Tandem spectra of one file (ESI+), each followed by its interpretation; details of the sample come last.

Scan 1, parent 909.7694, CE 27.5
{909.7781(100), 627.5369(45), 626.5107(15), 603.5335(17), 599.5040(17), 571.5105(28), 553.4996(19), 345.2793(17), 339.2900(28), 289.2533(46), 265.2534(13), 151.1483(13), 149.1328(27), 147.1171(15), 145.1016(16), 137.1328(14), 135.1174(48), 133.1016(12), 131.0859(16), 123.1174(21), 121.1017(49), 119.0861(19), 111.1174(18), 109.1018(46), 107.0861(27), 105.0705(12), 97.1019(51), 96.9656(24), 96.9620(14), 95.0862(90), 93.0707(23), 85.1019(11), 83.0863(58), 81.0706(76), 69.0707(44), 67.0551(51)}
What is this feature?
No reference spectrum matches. No confident formula. Low-mass fragments fit 151.1483 C11H19+, 147.1171 C11H15+, 145.1016 C11H13+, 137.1328 C10H17+, 133.1016 C10H13+, 131.0859 C10H11+, 119.0861 C9H11+, 111.1174 C8H15+, 109.1018 C8H13+, 107.0861 C8H11+, 105.0705 C8H9+, 97.1019 C7H13+, 95.0862 C7H11+, 93.0707 C7H9+, 85.1019 C6H13+, 83.0863 C6H11+, 81.0706 C6H9+, 69.0707 C5H9+, 67.0551 C5H7+. It comes off at 1234 s.

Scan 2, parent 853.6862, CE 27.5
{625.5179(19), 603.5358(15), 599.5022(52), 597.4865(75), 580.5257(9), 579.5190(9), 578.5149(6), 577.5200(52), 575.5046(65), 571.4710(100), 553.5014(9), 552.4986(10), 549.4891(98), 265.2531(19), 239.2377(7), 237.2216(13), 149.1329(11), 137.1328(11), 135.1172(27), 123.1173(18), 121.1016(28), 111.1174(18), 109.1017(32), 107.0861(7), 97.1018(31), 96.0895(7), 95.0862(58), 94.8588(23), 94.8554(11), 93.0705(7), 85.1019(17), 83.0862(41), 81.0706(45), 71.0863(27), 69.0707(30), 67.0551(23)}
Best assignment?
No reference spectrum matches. No confident formula. Low-mass fragments fit 137.1328 C10H17+, 111.1174 C8H15+, 109.1017 C8H13+, 107.0861 C8H11+, 97.1018 C7H13+, 95.0862 C7H11+, 93.0705 C7H9+, 85.1019 C6H13+, 83.0862 C6H11+, 81.0706 C6H9+, 71.0863 C5H11+, 69.0707 C5H9+, 67.0551 C5H7+. The spectrum may be mixed. It comes off at 1233 s.

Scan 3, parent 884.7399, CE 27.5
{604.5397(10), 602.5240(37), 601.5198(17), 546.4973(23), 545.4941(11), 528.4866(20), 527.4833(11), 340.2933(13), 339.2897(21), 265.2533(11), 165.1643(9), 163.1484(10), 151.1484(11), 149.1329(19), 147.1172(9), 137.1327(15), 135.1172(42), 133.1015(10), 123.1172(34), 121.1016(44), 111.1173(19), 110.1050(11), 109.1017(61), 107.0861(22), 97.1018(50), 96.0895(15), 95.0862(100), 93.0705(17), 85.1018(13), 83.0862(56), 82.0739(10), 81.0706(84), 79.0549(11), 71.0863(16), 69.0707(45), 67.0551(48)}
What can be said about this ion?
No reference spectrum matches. No confident formula. Low-mass fragments fit 165.1643 C12H21+, 163.1484 C12H19+, 151.1484 C11H19+, 147.1172 C11H15+, 137.1327 C10H17+, 133.1015 C10H13+, 111.1173 C8H15+, 109.1017 C8H13+, 107.0861 C8H11+, 97.1018 C7H13+, 95.0862 C7H11+, 93.0705 C7H9+, 85.1018 C6H13+, 83.0862 C6H11+, 81.0706 C6H9+, 79.0549 C6H7+, 71.0863 C5H11+, 69.0707 C5H9+, 67.0551 C5H7+. The spectrum may be mixed. It comes off at 1236 s.

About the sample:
Sample origin: Homo sapiens
Instrument: Thermo Q Exactive Orbitrap
Preparation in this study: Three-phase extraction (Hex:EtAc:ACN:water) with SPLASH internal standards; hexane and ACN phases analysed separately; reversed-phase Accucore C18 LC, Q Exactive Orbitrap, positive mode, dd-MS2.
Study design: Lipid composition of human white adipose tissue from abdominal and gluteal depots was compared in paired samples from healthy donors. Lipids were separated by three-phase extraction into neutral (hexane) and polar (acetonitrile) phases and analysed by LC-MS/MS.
Clinical group: healthy
Material: adipose tissue
Extract: hexane phase (neutral lipids)
Sample metadata: sample source: Gluteal WAT
Title: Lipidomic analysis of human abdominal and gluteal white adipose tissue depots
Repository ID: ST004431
